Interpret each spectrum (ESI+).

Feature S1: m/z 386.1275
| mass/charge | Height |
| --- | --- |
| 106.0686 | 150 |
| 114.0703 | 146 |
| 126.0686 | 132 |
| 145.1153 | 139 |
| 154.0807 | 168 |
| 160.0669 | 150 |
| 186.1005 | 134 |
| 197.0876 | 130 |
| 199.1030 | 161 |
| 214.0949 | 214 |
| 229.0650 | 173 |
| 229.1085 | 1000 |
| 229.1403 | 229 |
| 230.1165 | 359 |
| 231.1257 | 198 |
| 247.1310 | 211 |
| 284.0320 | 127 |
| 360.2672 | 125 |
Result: No confident match or formula. Eluted at 5.2 min.

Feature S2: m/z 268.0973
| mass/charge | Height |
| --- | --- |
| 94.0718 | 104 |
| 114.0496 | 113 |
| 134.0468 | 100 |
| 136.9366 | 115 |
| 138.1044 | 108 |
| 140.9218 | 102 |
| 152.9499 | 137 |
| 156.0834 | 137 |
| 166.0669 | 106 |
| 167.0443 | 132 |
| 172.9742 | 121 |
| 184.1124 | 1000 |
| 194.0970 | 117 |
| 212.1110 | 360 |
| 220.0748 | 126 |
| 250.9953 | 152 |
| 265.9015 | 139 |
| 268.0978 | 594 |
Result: Ion formula probably C16H14NO3+. Eluted at 5.6 min.

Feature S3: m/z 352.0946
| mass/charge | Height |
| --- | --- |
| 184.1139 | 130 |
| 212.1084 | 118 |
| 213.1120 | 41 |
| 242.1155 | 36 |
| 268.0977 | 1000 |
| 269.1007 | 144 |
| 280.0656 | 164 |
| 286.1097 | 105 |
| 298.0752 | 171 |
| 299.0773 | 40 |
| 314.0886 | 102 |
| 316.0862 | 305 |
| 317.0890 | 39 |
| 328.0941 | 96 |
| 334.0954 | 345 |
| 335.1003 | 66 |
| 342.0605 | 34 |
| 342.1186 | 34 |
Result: [M+K]+ of C18H19NO4, probably Coumarin 314, CCOC(=O)c1cc2cc3c4c(c2oc1=O)CCCN4CCC3. Eluted at 6.0 min.

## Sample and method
MS platform: maXis
Method: C18 reverse phase, ESI positive, maXis impact HD
Run type: pooled QC
Project: GF vs. SPF Mouse Duodenum
Tags: duodenum, bile acid, mice
Repository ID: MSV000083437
